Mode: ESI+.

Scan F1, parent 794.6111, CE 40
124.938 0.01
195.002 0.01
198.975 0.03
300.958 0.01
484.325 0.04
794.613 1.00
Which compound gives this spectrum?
Best ion formula, uncertain: C44H85NNaO9+. Another ion of the same compound would help confirm this. Observed at 8.8 min.
Peak assignments: 484.325 C24H47NNaO7+ | 794.613 precursor

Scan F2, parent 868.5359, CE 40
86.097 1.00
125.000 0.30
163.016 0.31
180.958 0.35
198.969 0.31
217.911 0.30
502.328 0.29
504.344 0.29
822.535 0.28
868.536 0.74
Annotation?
Precursor loses CH2O2 to 822.535. Small ions: 86.097 C5H12N+. Observed at 8.7 min.

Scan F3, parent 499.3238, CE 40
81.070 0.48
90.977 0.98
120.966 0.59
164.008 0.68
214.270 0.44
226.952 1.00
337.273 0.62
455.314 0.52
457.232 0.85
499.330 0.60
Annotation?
Precursor loses C6H10O5 to 337.273. Small ions: 81.070 C6H9+. The spectrum may be mixed. Observed at 8.7 min.

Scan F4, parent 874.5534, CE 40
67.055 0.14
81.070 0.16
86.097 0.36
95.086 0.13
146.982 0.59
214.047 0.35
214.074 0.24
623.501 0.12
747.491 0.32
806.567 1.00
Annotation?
Small ions: 95.086 C7H11+, 86.097 C5H12N+, 81.070 C6H9+, 67.055 C5H7+. Possible markers: 86.097 (leucine or isoleucine immonium). Observed at 8.8 min.

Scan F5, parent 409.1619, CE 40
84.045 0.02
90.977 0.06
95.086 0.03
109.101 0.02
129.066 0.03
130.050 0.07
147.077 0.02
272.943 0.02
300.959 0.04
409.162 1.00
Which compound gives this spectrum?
Small ions: 147.077 C5H11N2O3+, 130.050 C5H8NO3+, 129.066 C5H9N2O2+, 109.101 C8H13+, 95.086 C7H11+, 84.045 C4H6NO+. Possible markers: 84.045 (glutamate or glutamine fragment). Observed at 8.7 min.

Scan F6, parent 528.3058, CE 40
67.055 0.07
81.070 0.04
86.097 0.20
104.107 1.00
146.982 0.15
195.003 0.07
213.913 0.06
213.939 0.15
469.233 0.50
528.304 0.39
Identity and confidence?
C25H48NNaO7P+; most likely C25H48NO7P as [M+Na]+. No structure assigned. Likely class: Glycerophospholipids. Observed at 8.8 min.
Peak assignments: 67.055 C5H7+ | 81.070 C6H9+ | 86.097 C5H12N+ | 104.107 C5H14NO+ | 146.982 C2H5NaO4P+ | 195.003 C3H9NaO6P+ | 469.233 C22H39NaO7P+ (C3H9N lost) | 528.304 precursor

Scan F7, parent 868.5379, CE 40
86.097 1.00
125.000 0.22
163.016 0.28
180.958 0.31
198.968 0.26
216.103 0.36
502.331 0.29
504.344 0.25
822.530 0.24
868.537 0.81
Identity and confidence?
Small ions: 86.097 C5H12N+. Observed at 8.7 min.

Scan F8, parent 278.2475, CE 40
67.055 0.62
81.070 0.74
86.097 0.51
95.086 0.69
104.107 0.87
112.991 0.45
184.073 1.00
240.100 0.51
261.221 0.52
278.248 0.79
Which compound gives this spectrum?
Precursor loses NH3 to 261.221. Small ions: 104.107 C5H14NO+, 95.086 C7H11+, 86.097 C5H12N+, 81.070 C6H9+, 67.055 C5H7+. Possible markers: 104.107 (choline). The spectrum may be mixed. Observed at 8.7 min.

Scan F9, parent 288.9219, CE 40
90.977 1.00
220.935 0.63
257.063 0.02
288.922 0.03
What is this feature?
Likely inorganic or metal-containing ion. Observed at 8.8 min.

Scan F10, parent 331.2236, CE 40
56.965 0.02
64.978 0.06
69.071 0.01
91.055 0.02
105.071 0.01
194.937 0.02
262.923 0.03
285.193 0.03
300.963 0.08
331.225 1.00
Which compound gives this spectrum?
Best ion formula, uncertain: C19H32NaO3+. Another ion of the same compound would help confirm this. Observed at 8.7 min.

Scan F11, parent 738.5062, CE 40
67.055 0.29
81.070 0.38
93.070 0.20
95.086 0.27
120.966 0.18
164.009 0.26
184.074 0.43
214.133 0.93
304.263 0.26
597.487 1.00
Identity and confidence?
Best ion formula, uncertain: C41H73NO8P+. Observed at 8.8 min.

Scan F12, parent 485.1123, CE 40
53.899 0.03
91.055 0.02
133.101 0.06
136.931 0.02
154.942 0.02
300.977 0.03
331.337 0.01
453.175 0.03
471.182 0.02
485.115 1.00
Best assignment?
Small ions: 133.101 C10H13+, 91.055 C7H7+. Possible markers: 91.055 (benzyl or tropylium). Observed at 8.8 min.

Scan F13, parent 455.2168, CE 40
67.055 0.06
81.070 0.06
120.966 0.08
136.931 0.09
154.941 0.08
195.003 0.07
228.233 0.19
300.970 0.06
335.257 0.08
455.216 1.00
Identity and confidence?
Composition C21H37NaO7P+; not identified further. Observed at 8.8 min.

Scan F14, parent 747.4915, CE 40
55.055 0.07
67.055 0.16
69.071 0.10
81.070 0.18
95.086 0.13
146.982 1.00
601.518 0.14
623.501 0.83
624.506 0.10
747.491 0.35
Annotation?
Small ions: 95.086 C7H11+, 81.070 C6H9+, 69.071 C5H9+, 67.055 C5H7+, 55.055 C4H7+. Observed at 8.8 min.

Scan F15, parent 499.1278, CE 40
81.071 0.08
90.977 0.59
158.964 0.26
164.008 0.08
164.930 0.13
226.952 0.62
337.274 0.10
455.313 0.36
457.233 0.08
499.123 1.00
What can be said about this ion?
Small ions: 81.071 C6H9+. The spectrum may be mixed. Observed at 8.7 min.

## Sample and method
Organism or sample type: Triticum aestivum
Instrument: Thermo Q Exactive HF-X Orbitrap
Method: positive polarity, C18
Strain: Zhoumai 22
Material: grain
Extract: 80% methanol
Run details: chromatography: Reversed phase; Thermo Hypersil GOLD C18 (100 x 2.1mm, 1.9um); sample source: wheat grains
Data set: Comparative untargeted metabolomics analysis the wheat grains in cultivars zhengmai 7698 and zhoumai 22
